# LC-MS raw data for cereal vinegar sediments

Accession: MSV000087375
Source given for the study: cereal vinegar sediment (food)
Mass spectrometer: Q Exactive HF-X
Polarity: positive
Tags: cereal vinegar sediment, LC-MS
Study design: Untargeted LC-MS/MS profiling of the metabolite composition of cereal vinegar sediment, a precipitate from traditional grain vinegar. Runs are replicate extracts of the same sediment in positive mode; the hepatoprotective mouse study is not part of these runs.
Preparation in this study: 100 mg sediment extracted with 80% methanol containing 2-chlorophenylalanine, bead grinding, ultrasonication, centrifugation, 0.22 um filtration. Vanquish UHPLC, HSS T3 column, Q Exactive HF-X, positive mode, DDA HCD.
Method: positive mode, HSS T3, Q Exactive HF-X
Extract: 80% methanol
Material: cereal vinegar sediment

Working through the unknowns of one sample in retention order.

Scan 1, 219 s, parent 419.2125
57.034 [63] <C3H5O+>
70.066 [56] <C4H8N+>
73.029 [137] <C3H5O2+>
84.045 [80] <C4H6NO+>
84.081 [128] <C5H10N+>
85.029 [84] <C4H5O2+>
86.097 [76] <C5H12N+>
97.029 [114] <C5H5O2+>
102.055 [65] <C4H8NO2+>
108.045 [190] <C6H6NO+>
115.039 [110] <C5H7O3+>
116.071 [105] <C5H10NO2+>
126.056 [1000] <C6H8NO2+>
127.039 [57] <C6H7O3+>
128.071 [58] <C6H10NO2+>
129.103 [210] <C6H13N2O+>
130.050 [74] <C5H8NO3+>
130.087 [322] <C6H12NO2+>
132.102 [92] <C6H14NO2+>
142.087 [68] <C7H12NO2+>
144.066 [71] <C6H10NO3+>
147.113 [578] <C6H15N2O2+>
213.124 [70] <C10H17N2O3+>
257.115 [77] <C11H17N2O5+ (loss of C6H14N2O3)>
258.145 [83]
276.157 [87] <C11H22N3O5+ (loss of C6H9NO3)>
401.159 [65]
419.215 [188] <C17H31N4O8+ (precursor)>
-> Likely formula C17H30N4O8 ([M+H]+, ion C17H31N4O8+).

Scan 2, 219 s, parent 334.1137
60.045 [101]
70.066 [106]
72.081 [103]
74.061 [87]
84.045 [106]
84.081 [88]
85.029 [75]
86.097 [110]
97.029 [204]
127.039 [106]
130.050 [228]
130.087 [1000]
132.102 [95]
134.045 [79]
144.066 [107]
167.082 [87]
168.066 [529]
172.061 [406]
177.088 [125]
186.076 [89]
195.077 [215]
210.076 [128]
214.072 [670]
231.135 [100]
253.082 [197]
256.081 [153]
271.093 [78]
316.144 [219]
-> Losses from the precursor: C6H10O5 to 172.061. Ranked ion formulas (unconfirmed): C13H20NO9+ 0.76. Under C13H20NO9+: fragment formulas: 214.072 C9H12NO5+, 186.076 C8H12NO4+, 172.061 C7H10NO4+, 168.066 C8H10NO3+, 144.066 C6H10NO3+, 134.045 C4H8NO4+, 132.102 C6H14NO2+, 130.087 C6H12NO2+, 130.050 C5H8NO3+, 127.039 C6H7O3+, 97.029 C5H5O2+, 86.097 C5H12N+, 85.029 C4H5O2+, 84.081 C5H10N+, 84.045 C4H6NO+, 74.061 C3H8NO+, 72.081 C4H10N+, 70.066 C4H8N+, 60.045 C2H6NO+. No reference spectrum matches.

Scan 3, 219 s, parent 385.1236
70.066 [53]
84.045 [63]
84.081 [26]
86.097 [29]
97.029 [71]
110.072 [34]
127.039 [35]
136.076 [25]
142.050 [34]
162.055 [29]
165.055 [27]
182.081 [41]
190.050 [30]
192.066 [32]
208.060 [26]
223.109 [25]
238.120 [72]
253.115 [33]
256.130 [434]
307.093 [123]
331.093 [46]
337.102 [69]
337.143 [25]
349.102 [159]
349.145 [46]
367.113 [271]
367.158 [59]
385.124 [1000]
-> Losses from the precursor: 3 H2O to 331.093. Small ions: 136.076 C8H10NO+, 110.072 C5H8N3+, 97.029 C5H5O2+, 86.097 C5H12N+, 84.081 C5H10N+, 84.045 C4H6NO+, 70.066 C4H8N+. No confident formula. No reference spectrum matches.

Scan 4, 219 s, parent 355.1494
70.066 [204] <C4H8N+>
73.029 [95] <C3H5O2+>
81.034 [79] <C5H5O+>
84.045 [223] <C4H6NO+>
84.081 [99] <C5H10N+>
86.097 [116] <C5H12N+>
97.029 [129] <C5H5O2+>
102.055 [67] <C4H8NO2+>
110.072 [158]
130.050 [106] <C5H8NO3+>
132.103 [101] <C6H14NO2+>
156.077 [100]
195.077 [153] <C9H11N2O3+ (loss of C7H12O4)>
208.061 [77] <C10H10NO4+ (loss of C6H13NO3)>
211.066 [91]
214.072 [71] <C9H12NO5+ (loss of C7H11NO2)>
241.082 [97] <C10H13N2O5+ (loss of C6H10O2)>
260.076 [182]
263.068 [83]
277.083 [313] <C13H13N2O5+ (loss of C3H10O2)>
291.099 [62] <C14H15N2O5+ (loss of C2H8O2)>
307.093 [121] <C14H15N2O6+ (loss of C2H8O)>
309.111 [66]
319.093 [250]
337.103 [566]
337.143 [93]
338.128 [171]
355.153 [1000] <C16H23N2O7+ (precursor)>
-> Tentative composition C16H23N2O7+. A better scan would help confirm this.

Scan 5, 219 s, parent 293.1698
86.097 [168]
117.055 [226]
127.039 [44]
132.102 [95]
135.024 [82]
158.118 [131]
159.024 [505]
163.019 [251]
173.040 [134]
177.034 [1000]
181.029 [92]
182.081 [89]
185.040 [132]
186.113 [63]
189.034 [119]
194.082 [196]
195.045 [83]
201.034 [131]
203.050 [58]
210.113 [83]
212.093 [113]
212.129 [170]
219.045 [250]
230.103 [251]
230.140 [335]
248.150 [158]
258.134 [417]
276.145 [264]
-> Likely formula C12H21NO6 ([M+NH4]+, ion C12H25N2O6+).

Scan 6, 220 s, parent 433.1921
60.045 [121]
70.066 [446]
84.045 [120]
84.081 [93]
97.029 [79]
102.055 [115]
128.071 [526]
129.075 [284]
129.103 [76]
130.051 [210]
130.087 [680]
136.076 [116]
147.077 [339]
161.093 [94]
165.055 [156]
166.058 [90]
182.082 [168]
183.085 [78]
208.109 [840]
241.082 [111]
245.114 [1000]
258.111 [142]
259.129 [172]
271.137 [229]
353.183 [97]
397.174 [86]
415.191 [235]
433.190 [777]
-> Small ions: 161.093 C6H13N2O3+, 147.077 C5H11N2O3+, 136.076 C8H10NO+, 130.087 C6H12NO2+, 130.051 C5H8NO3+, 129.103 C6H13N2O+, 128.071 C6H10NO2+, 102.055 C4H8NO2+, 97.029 C5H5O2+, 84.081 C5H10N+, 84.045 C4H6NO+, 70.066 C4H8N+, 60.045 C2H6NO+. Possible markers: 70.066 (proline immonium). No confident formula. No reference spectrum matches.

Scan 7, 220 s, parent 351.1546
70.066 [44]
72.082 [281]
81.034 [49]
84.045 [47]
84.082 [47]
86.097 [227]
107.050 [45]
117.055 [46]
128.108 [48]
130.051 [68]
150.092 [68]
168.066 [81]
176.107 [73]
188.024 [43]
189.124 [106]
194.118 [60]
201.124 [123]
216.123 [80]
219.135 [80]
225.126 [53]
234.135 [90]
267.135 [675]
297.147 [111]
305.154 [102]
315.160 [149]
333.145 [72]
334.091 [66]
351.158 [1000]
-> Losses from the precursor: H2O to 333.145. Ranked ion formulas (unconfirmed): C17H23N2O6+ 0.82. If right, neutral C17H22N2O6, [M+H]+. Under C17H23N2O6+: fragments: 267.135 C13H19N2O4+, 219.135 C9H19N2O4+, 201.124 C9H17N2O3+, 194.118 C11H16NO2+, 189.124 C8H17N2O3+, 168.066 C8H10NO3+, 150.092 C9H12NO+, 130.051 C5H8NO3+, 128.108 C7H14NO+, 117.055 C5H9O3+, 107.050 C7H7O+, 86.097 C5H12N+, 84.082 C5H10N+, 84.045 C4H6NO+, 81.034 C5H5O+, 72.082 C4H10N+, 70.066 C4H8N+. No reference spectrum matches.

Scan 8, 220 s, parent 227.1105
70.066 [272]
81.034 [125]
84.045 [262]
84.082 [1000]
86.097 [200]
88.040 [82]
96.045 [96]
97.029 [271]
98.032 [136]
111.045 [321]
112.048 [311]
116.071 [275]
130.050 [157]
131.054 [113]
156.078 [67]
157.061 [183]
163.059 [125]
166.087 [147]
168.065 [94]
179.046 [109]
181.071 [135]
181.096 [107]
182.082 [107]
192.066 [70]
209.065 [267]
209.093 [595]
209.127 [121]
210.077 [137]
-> Losses from the precursor: C2H6O to 181.071. Small ions: 130.050 C5H8NO3+, 116.071 C5H10NO2+, 111.045 C6H7O2+, 97.029 C5H5O2+, 88.040 C3H6NO2+, 84.045 C4H6NO+, 81.034 C5H5O+, 70.066 C4H8N+. Possible markers: 84.045 (glutamate or glutamine fragment), 70.066 (proline immonium). No confident formula. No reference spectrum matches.

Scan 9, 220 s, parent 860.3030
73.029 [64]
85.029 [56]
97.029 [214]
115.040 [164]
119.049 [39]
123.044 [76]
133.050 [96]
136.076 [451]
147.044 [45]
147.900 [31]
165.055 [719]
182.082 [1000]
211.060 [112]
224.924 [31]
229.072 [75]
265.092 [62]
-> Small ions: 136.076 C8H10NO+, 123.044 C7H7O2+, 115.040 C5H7O3+, 97.029 C5H5O2+, 85.029 C4H5O2+, 73.029 C3H5O2+. Possible markers: 136.076 (tyrosine immonium). No confident formula. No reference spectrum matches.

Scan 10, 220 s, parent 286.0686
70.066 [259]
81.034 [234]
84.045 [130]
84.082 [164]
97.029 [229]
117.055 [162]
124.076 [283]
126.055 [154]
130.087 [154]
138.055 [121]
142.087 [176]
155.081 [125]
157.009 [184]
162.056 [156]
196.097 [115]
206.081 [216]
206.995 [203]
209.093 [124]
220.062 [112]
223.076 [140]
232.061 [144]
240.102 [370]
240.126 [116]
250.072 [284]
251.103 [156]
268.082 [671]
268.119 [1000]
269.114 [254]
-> The ion is C10H17KNO6+. This ion alone may not settle the call.

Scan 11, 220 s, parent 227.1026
70.066 [141] <C4H8N+ (loss of C6H7NO4)>
81.034 [64] <C5H5O+ (loss of C5H10N2O3)>
84.045 [128] <C4H6NO+ (loss of C6H9NO3)>
84.082 [492] <C5H10N+ (loss of C5H5NO4)>
86.097 [97] <C5H12N+ (loss of C5H3NO4)>
88.040 [37] <C3H6NO2+ (loss of C7H9NO2)>
96.045 [56] <C5H6NO+ (loss of C5H9NO3)>
97.029 [130] <C5H5O2+ (loss of C5H10N2O2)>
98.032 [88]
111.045 [155] <C6H7O2+ (loss of C4H8N2O2)>
112.048 [170]
116.071 [162] <C5H10NO2+ (loss of C5H5NO2)>
130.050 [69] <C5H8NO3+ (loss of C5H7NO)>
131.054 [52]
156.077 [39]
157.061 [94] <C6H9N2O3+ (loss of C4H6O)>
163.059 [59]
166.087 [68] <C9H12NO2+ (loss of CH3NO2)>
168.067 [46] <C8H10NO3+ (loss of C2H5NO)>
179.045 [56] <C8H7N2O3+ (loss of C2H8O)>
181.071 [62]
181.096 [61]
182.082 [46] <C9H12NO3+ (loss of CH3NO)>
209.064 [170]
209.093 [327] <C10H13N2O3+ (loss of H2O)>
209.126 [56]
210.077 [62] <C10H12NO4+ (loss of NH3)>
227.104 [1000] <C10H15N2O4+ (precursor)>
-> Likely formula C10H14N2O4 ([M+H]+, ion C10H15N2O4+).

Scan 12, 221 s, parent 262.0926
72.082 [269] <C4H10N+ (loss of C6H6O7)>
84.045 [227] <C4H6NO+ (loss of C6H10O6)>
84.082 [205] <C5H10N+ (loss of C5H6O7)>
85.029 [225] <C4H5O2+ (loss of C6H11NO5)>
86.097 [201] <C5H12N+ (loss of C5H4O7)>
94.030 [248] <C5H4NO+ (loss of C5H12O6)>
97.029 [1000] <C5H5O2+ (loss of C5H11NO5)>
107.050 [208] <C7H7O+ (loss of C3H9NO6)>
127.040 [213] <C6H7O3+ (loss of C4H9NO4)>
130.050 [668] <C5H8NO3+ (loss of C5H8O4)>
130.087 [186] <C6H12NO2+ (loss of C4H4O5)>
131.034 [223] <C5H7O4+ (loss of C5H9NO3)>
142.050 [206] <C6H8NO3+ (loss of C4H8O4)>
146.060 [208] <C9H8NO+ (loss of CH8O6)>
152.071 [213] <C8H10NO2+ (loss of C2H6O5)>
168.065 [245] <C8H10NO3+ (loss of C2H6O4)>
172.060 [236] <C7H10NO4+ (loss of C3H6O3)>
173.072 [671]
188.024 [190]
198.113 [193]
201.066 [618]
202.089 [203]
214.071 [355]
216.087 [587] <C9H14NO5+ (loss of CH2O2)>
216.124 [842]
218.081 [183]
244.120 [524]
262.094 [758] <C10H16NO7+ (precursor)>
-> Tentative composition C10H16NO7+. A better scan would help confirm this.

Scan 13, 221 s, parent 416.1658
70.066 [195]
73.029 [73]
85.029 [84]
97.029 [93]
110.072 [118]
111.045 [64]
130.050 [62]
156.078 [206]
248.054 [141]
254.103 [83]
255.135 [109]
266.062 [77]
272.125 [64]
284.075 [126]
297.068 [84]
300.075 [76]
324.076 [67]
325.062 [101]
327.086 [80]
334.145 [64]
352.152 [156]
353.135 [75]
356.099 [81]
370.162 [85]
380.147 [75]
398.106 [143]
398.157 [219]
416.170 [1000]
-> Losses from the precursor: H2O to 398.157, 2 H2O to 380.147, CH2O2 to 370.162, CH2O2 + H2O to 352.152. Small ions: 156.078 C6H10N3O2+, 130.050 C5H8NO3+, 111.045 C6H7O2+, 110.072 C5H8N3+, 97.029 C5H5O2+, 85.029 C4H5O2+. Possible markers: 110.072 (histidine immonium). No confident formula. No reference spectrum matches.

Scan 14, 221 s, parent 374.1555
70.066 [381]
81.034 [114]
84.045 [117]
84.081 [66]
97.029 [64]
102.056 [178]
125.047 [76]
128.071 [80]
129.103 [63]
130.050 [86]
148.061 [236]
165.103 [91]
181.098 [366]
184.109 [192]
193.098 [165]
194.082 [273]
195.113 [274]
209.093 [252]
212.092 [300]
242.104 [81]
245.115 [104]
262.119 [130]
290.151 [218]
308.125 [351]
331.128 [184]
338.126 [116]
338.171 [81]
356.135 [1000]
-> Losses from the precursor: C5H7NO3 to 245.115. Small ions: 165.103 C9H13N2O+, 148.061 C5H10NO4+, 130.050 C5H8NO3+, 129.103 C6H13N2O+, 128.071 C6H10NO2+, 102.056 C4H8NO2+, 97.029 C5H5O2+, 84.081 C5H10N+, 84.045 C4H6NO+, 81.034 C5H5O+, 70.066 C4H8N+. Possible markers: 70.066 (proline immonium). No confident formula. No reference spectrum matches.

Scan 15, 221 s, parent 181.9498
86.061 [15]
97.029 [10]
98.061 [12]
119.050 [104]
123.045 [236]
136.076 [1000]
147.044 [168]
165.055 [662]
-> No confident formula. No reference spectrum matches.

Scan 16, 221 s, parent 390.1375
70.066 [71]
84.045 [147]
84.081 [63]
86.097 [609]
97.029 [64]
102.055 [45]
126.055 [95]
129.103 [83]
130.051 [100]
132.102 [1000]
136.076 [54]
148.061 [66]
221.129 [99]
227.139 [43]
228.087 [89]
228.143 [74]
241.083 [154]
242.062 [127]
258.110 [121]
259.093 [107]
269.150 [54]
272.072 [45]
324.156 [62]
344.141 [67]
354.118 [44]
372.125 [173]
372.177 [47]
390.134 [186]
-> Small ions: 136.076 C8H10NO+, 132.102 C6H14NO2+, 130.051 C5H8NO3+, 129.103 C6H13N2O+, 126.055 C6H8NO2+, 97.029 C5H5O2+, 86.097 C5H12N+, 84.081 C5H10N+, 84.045 C4H6NO+, 70.066 C4H8N+. Possible markers: 86.097 (leucine or isoleucine immonium). No confident formula. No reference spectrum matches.

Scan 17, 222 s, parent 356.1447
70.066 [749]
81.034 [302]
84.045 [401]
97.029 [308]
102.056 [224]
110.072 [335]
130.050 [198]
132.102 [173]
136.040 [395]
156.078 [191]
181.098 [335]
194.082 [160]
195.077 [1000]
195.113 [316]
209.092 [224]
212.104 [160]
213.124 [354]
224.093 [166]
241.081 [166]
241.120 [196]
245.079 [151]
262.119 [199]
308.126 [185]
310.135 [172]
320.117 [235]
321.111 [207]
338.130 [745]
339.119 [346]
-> Small ions: 156.078 C6H10N3O2+, 132.102 C6H14NO2+, 130.050 C5H8NO3+, 110.072 C5H8N3+, 102.056 C4H8NO2+, 97.029 C5H5O2+, 81.034 C5H5O+, 70.066 C4H8N+. Possible markers: 110.072 (histidine immonium), 70.066 (proline immonium). No confident formula. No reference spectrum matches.

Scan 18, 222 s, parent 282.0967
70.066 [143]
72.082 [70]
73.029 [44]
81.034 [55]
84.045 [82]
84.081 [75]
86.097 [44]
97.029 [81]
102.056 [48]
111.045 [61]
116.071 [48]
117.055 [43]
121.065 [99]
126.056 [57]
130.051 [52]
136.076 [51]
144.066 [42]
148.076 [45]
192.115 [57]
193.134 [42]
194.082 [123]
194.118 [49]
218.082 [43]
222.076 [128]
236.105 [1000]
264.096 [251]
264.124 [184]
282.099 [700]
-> The ion is C13H16NO6+. This ion alone may not settle the call.

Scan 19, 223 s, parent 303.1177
70.066 [240] <C4H8N+>
72.082 [166] <C4H10N+>
81.034 [101] <C5H5O+>
84.045 [139] <C4H6NO+>
84.081 [110] <C5H10N+>
97.029 [231] <C5H5O2+>
125.060 [126] <C7H9O2+ (loss of C5H10N2O5)>
128.071 [111] <C6H10NO2+ (loss of C6H9NO5)>
140.071 [88] <C7H10NO2+ (loss of C5H9NO5)>
142.051 [205] <C6H8NO3+ (loss of C6H11NO4)>
142.123 [493] <C8H16NO+ (loss of C4H3NO6)>
159.077 [225] <C6H11N2O3+ (loss of C6H8O4)>
169.061 [101] <C7H9N2O3+ (loss of C5H10O4)>
170.013 [353]
179.083 [255] <C9H11N2O2+ (loss of C3H8O5)>
188.024 [1000]
205.031 [120]
206.034 [424]
221.093 [561] <C11H13N2O3+ (loss of CH6O4)>
225.088 [908] <C10H13N2O4+ (loss of C2H6O3)>
239.102 [183]
243.045 [111]
249.087 [122] <C12H13N2O4+ (loss of 3 H2O)>
257.110 [138]
267.098 [325] <C12H15N2O5+ (loss of 2 H2O)>
285.109 [440] <C12H17N2O6+ (loss of H2O)>
285.147 [182]
303.121 [630] <C12H19N2O7+ (precursor)>
-> Likely formula C12H18N2O7 ([M+H]+, ion C12H19N2O7+).
